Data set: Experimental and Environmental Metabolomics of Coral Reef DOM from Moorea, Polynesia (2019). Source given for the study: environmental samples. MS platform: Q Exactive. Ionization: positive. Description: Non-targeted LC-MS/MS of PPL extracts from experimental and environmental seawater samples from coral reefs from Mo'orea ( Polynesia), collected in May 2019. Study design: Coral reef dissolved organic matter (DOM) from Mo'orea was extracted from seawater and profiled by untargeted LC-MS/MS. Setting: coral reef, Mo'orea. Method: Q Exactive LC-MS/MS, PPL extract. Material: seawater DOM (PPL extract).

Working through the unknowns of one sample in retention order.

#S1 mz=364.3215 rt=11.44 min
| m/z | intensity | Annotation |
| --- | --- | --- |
| 82.065 | 51 | C5H8N+ |
| 83.049 | 12 | C5H7O+ |
| 83.086 | 3 |  |
| 85.101 | 20 | C6H13+ |
| 89.060 | 100 |  |
| 97.101 | 4 |  |
| 100.076 | 24 | C5H10NO+ |
| 103.075 | 2 |  |
| 107.070 | 6 |  |
| 111.117 | 2 |  |
| 133.086 | 27 |  |
| 151.097 | 73 |  |
| 347.316 | 21 |  |
Call: Ion formula C23H42NO2+; adduct and structure open. This scan alone may not settle the call. Confidence 0.97.

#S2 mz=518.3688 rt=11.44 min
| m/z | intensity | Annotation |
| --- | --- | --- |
| 81.070 | 3 |  |
| 83.086 | 3 |  |
| 89.060 | 6 |  |
| 91.054 | 19 | C7H7+ |
| 95.086 | 4 | C7H11+ |
| 109.101 | 3 |  |
| 119.086 | 100 | C9H11+ |
| 121.065 | 12 | C8H9O+ |
| 133.086 | 4 |  |
| 159.065 | 38 | C7H11O4+ |
| 165.091 | 8 | C10H13O2+ |
| 271.154 | 24 | C14H23O5+ |
| 381.300 | 17 | C23H41O4+ |
| 383.280 | 4 | C22H39O5+ |
Call: [M+NH4]+ of C27H48O8; a weak lead is 2,3-diacetyloxypropyl 12-acetyloxyoctadecanoate, CCCCCCC(CCCCCCCCCCC(=O)OCC(COC(C)=O)OC(C)=O)OC(C)=O or something close to it. Confidence 0.51.

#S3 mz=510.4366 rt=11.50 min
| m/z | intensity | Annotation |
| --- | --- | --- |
| 83.086 | 11 | C6H11+ |
| 85.101 | 76 | C6H13+ |
| 87.044 | 17 | C4H7O2+ |
| 89.060 | 100 |  |
| 97.101 | 24 | C7H13+ |
| 99.117 | 14 | C7H15+ |
| 111.117 | 24 | C8H15+ |
| 117.091 | 20 | C6H13O2+ |
| 131.107 | 12 | C7H15O2+ |
| 133.086 | 18 |  |
| 175.133 | 16 | C9H19O3+ |
| 213.222 | 21 | C14H29O+ |
| 257.248 | 19 | C16H33O2+ |
| 301.274 | 48 |  |
Call: [M+NH4]+ of C27H56O7; a weak lead is CCCCCCCCCCCCCCCOCCOCCOCCOCCOCCOCCO or something close to it. Likely class: Organooxygen compounds. Confidence 0.52.

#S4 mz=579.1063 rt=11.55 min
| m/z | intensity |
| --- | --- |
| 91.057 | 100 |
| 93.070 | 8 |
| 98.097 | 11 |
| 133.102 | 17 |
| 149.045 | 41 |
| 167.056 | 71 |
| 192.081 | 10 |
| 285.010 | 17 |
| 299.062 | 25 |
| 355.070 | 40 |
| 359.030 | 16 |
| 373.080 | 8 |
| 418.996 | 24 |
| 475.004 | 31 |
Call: Reads as siloxane background ion. Confidence 0.95.

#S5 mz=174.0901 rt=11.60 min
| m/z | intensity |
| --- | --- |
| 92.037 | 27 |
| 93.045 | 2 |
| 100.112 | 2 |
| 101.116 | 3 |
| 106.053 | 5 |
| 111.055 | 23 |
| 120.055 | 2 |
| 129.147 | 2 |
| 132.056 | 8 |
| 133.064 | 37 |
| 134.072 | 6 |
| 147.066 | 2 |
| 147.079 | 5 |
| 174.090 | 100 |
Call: Losses from the precursor: HCN to 147.079. By mass alone: 147.066 C7H7N4+, 134.072 C7H8N3+, 132.056 C7H6N3+, 100.112 C6H14N+.

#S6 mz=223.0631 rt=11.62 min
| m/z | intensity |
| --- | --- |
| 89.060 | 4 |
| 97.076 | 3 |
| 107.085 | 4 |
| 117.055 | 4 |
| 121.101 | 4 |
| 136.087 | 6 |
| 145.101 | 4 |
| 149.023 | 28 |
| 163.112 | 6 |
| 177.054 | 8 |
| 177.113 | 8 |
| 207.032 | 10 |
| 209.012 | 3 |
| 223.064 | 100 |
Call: By mass alone: 136.087 C7H10N3+, 117.055 C5H9O3+, 107.085 C8H11+, 97.076 C5H9N2+, 89.060 C4H9O2+. Commonly read as 89.060 (polyethylene glycol unit), though other structures fit.

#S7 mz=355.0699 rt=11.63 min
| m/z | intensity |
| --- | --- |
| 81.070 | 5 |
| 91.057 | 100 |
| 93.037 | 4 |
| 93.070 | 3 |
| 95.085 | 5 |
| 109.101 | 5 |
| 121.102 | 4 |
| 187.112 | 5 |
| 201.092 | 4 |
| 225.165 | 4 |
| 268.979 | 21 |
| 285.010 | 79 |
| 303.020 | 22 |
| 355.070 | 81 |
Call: Reads as siloxane background ion. Confidence 0.95.

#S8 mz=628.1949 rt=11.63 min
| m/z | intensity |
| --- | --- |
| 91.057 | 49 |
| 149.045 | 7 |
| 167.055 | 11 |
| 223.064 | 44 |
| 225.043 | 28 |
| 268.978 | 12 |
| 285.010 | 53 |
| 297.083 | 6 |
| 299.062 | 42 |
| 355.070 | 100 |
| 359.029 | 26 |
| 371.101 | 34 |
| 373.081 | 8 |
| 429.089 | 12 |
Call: Reads as siloxane background ion. Confidence 0.95.

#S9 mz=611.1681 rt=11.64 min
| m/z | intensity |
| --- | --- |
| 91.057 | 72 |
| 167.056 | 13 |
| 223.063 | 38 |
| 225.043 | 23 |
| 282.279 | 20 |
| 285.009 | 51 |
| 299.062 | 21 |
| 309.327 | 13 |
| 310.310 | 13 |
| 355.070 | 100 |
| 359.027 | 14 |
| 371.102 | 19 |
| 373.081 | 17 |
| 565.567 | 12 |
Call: Reads as siloxane background ion. Confidence 0.95.

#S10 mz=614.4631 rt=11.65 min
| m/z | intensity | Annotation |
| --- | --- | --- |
| 87.044 | 18 | C4H7O2+ |
| 89.060 | 9 |  |
| 91.058 | 9 |  |
| 103.039 | 11 | C4H7O3+ |
| 111.117 | 5 | C8H15+ |
| 121.065 | 12 | C8H9O+ |
| 133.086 | 8 |  |
| 165.091 | 10 | C10H13O2+ |
| 167.055 | 7 | C5H11O6+ |
| 171.138 | 100 | C10H19O2+ |
| 233.190 | 8 | C16H25O+ |
| 277.216 | 12 | C18H29O2+ |
| 299.062 | 6 |  |
| 614.462 | 20 | C34H64NO8+ precursor |
Call: [M+NH4]+ of C34H60O8; a weak lead is CCCCCCCCc1ccc(OCCOCCOCCOCCOCCOCCOC(=O)CCCCCCC)cc1 or something close to it. Confidence 0.50.
Chance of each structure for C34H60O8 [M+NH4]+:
  CCCCCCCCc1ccc(OCCOCCOCCOCCOCCOCCOC(=O)CCCCCCC)cc1, p=0.11
  other, p=0.89

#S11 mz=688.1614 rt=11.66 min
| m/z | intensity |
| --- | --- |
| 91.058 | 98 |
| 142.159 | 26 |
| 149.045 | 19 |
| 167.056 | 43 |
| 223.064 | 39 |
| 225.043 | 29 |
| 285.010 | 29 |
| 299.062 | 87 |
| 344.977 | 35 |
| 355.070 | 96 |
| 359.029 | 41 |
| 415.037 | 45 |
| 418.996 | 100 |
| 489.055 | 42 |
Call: Reads as siloxane background ion. Confidence 0.95.

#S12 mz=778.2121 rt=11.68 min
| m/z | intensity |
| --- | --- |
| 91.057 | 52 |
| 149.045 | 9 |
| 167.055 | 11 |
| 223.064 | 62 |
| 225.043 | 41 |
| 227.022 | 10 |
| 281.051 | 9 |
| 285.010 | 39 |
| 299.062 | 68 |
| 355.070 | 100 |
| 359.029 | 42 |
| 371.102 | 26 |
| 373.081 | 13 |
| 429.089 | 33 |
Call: Reads as siloxane background ion. Confidence 0.95.

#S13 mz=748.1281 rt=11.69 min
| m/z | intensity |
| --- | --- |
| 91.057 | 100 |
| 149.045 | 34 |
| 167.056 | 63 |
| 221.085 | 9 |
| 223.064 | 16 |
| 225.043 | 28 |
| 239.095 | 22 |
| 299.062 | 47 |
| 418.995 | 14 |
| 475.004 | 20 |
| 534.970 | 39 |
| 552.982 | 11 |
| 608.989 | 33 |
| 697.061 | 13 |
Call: Reads as siloxane background ion. Confidence 0.95.

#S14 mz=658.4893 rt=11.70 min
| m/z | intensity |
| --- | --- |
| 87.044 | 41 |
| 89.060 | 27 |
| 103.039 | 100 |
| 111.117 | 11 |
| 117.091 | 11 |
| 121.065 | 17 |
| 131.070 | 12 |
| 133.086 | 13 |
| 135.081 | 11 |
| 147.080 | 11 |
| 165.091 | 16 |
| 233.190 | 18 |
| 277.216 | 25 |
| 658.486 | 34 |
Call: Formula candidates: C36H68NO9+ 0.74. Assuming C36H68NO9+: main product ions: 277.216 C18H29O2+, 233.190 C16H25O+, 165.091 C10H13O2+, 147.080 C10H11O+, 135.081 C9H11O+, 131.070 C6H11O3+, 121.065 C8H9O+, 117.091 C6H13O2+, 111.117 C8H15+, 103.039 C4H7O3+, 87.044 C4H7O2+.

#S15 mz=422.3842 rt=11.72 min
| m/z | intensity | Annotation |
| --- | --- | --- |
| 81.070 | 8 | C6H9+ |
| 85.101 | 19 | C6H13+ |
| 86.060 | 11 |  |
| 89.060 | 100 |  |
| 107.070 | 9 | C4H11O3+ |
| 111.117 | 7 | C8H15+ |
| 133.086 | 50 |  |
| 151.097 | 7 | C6H15O4+ |
| 158.117 | 6 | C8H16NO2+ |
| 160.133 | 16 | C8H18NO2+ |
| 177.112 | 8 |  |
| 195.123 | 56 | C8H19O5+ |
| 304.262 | 14 |  |
| 405.357 | 36 | C23H49O5+ loss of NH3 |
Call: [M+NH4]+ of C23H48O5; a weak lead is 2-[2-[2-(2-pentadecoxyethoxy)ethoxy]ethoxy]ethanol, CCCCCCCCCCCCCCCOCCOCCOCCOCCO or something close to it. Likely class: Organooxygen compounds. Confidence 0.54.
Chance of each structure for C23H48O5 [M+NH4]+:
  2-[2-[2-(2-pentadecoxyethoxy)ethoxy]ethoxy]ethanol, CCCCCCCCCCCCCCCOCCOCCOCCOCCO, p=0.54
  other, p=0.46

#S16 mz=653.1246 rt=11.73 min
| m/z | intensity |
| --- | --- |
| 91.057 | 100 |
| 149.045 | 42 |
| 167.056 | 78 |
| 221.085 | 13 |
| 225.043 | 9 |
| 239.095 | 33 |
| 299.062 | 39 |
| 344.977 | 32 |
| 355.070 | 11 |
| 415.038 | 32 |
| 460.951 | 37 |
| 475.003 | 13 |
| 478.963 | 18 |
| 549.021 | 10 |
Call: Reads as siloxane background ion. Confidence 0.95.

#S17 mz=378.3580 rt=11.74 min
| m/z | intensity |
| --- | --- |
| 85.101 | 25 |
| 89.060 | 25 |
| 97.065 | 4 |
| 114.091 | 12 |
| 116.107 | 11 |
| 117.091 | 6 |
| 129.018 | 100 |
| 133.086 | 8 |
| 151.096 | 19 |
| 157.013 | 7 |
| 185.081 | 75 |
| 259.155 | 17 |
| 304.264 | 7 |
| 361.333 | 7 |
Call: Likely formula C21H44O4 ([M+NH4]+, ion C21H48NO4+).

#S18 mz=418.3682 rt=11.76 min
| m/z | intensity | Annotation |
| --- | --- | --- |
| 91.054 | 14 | C7H7+ |
| 93.070 | 43 | C7H9+ |
| 95.086 | 23 | C7H11+ |
| 109.101 | 12 | C8H13+ |
| 119.086 | 30 | C9H11+ |
| 129.054 | 12 |  |
| 136.112 | 34 | C9H14N+ |
| 137.096 | 19 | C9H13O+ |
| 138.128 | 23 | C9H16N+ |
| 139.112 | 12 | C9H15O+ |
| 154.123 | 100 | C9H16NO+ |
| 156.138 | 15 | C9H18NO+ |
| 201.112 | 22 |  |
| 418.367 | 21 | C27H48NO2+ precursor |
Call: Best ion formula, uncertain: C27H48NO2+. Confidence 0.60.

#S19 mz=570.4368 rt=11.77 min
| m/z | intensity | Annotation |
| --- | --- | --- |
| 87.044 | 45 | C4H7O2+ |
| 89.060 | 24 |  |
| 103.039 | 100 | C4H7O3+ |
| 121.065 | 38 | C8H9O+ |
| 131.070 | 14 | C6H11O3+ |
| 135.080 | 33 | C9H11O+ |
| 149.096 | 13 | C10H13O+ |
| 165.091 | 22 | C10H13O2+ |
| 177.091 | 16 | C11H13O2+ |
| 179.107 | 14 | C11H15O2+ |
| 197.117 | 48 | C11H17O3+ |
| 265.144 | 17 | C15H21O4+ |
| 329.160 | 48 | C16H25O7+ |
| 570.438 | 22 | C32H60NO7+ precursor |
Call: Likely formula C32H56O7 ([M+NH4]+, ion C32H60NO7+). Confidence 0.82.

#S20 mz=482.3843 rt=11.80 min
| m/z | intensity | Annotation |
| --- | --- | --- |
| 87.044 | 53 | C4H7O2+ |
| 89.060 | 74 |  |
| 103.039 | 48 | C4H7O3+ |
| 111.117 | 39 | C8H15+ |
| 121.065 | 47 | C8H9O+ |
| 133.065 | 53 | C9H9O+ |
| 133.086 | 39 |  |
| 135.080 | 56 | C9H11O+ |
| 149.096 | 84 | C10H13O+ |
| 171.138 | 52 | C10H19O2+ |
| 177.091 | 100 | C11H13O2+ |
| 207.102 | 73 | C12H15O3+ |
| 241.107 | 60 | C12H17O5+ |
| 353.231 | 41 | C20H33O5+ |
Call: Best ion formula, uncertain: C28H52NO5+. Confidence 0.52.

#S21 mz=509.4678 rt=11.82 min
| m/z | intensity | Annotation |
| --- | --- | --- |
| 81.070 | 12 | C6H9+ |
| 91.054 | 7 | C7H7+ |
| 93.070 | 99 | C7H9+ |
| 98.097 | 21 | C6H12N+ |
| 105.070 | 7 | C8H9+ |
| 107.086 | 14 | C8H11+ |
| 110.097 | 9 | C7H12N+ |
| 133.101 | 96 | C10H13+ |
| 150.128 | 12 | C10H16N+ |
| 151.112 | 100 | C10H15O+ |
| 168.138 | 33 | C10H18NO+ |
| 282.279 | 29 | C18H36NO+ |
| 362.342 | 11 | C24H44NO+ |
| 432.384 | 14 | C28H50NO2+ loss of C3H11NO |
Call: Best ion formula, uncertain: C31H61N2O3+. Another ion of the same compound would help confirm this. Confidence 0.87.

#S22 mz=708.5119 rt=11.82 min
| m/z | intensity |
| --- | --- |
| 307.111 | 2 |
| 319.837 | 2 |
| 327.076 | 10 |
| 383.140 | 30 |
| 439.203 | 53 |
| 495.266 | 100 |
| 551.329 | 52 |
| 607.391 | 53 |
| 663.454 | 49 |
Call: Reads as siloxane background ion. This scan alone may not settle the call. Confidence 0.93.

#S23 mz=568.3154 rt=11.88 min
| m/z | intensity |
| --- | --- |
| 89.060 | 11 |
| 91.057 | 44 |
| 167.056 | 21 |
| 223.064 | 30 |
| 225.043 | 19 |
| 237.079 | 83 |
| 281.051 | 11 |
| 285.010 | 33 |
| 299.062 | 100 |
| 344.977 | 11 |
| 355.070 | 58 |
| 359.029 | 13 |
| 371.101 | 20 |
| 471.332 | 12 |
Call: By mass alone: 89.060 C4H9O2+.

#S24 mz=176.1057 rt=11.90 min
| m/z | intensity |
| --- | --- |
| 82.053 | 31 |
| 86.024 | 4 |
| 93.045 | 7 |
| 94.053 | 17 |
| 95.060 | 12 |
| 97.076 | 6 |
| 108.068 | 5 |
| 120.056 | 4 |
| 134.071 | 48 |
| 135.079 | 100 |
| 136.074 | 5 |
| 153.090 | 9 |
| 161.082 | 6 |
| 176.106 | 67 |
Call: By mass alone: 161.082 C8H9N4+, 134.071 C7H8N3+.

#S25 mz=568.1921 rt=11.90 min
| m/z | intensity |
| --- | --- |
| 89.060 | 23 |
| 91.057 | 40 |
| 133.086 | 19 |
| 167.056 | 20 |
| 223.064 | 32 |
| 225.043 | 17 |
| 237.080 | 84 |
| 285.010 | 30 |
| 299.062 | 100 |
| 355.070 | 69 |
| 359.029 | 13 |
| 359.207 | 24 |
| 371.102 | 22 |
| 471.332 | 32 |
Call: By mass alone: 133.086 C6H13O3+, 89.060 C4H9O2+. Commonly read as 133.086 (polyethylene glycol unit), 89.060 (polyethylene glycol unit), though other structures fit.

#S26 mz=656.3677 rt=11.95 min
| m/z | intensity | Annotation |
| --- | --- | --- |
| 87.044 | 13 | C4H7O2+ |
| 89.060 | 100 | C4H9O2+ |
| 121.065 | 21 | C8H9O+ |
| 131.070 | 6 | C6H11O3+ |
| 133.086 | 65 | C6H13O3+ |
| 147.081 | 12 | C10H11O+ |
| 165.091 | 20 | C10H13O2+ |
| 177.112 | 20 | C8H17O4+ |
| 209.118 | 9 | C12H17O3+ |
| 233.190 | 24 | C16H25O+ |
| 277.217 | 33 | C18H29O2+ |
| 447.260 | 10 | C22H39O9+ |
| 559.385 | 42 | C30H55O9+ loss of H3NO3S |
| 576.411 | 36 | C30H58NO9+ loss of SO3 |
Call: Best ion formula, uncertain: C30H58NO12S+. Confidence 0.88.

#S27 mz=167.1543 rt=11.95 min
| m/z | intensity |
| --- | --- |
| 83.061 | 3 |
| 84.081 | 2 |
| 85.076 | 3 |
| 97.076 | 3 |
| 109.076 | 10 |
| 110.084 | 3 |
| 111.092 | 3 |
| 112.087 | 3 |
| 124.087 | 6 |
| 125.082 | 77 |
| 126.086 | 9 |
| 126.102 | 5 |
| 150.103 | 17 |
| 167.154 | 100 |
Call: Best ion formula, uncertain: C10H19N2+. The call may need more than this one scan.

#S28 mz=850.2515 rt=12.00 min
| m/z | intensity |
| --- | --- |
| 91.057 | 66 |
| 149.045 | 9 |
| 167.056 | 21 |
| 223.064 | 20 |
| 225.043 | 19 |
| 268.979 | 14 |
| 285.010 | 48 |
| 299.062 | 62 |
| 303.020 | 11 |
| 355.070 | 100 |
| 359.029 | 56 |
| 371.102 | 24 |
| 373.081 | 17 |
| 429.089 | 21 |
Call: Reads as siloxane background ion. Confidence 0.95.

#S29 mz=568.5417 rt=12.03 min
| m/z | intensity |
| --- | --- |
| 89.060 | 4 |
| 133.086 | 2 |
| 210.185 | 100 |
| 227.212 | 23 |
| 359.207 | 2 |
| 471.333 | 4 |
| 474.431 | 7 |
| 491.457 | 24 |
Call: Formula candidates: C34H70N3O3+ 0.13.
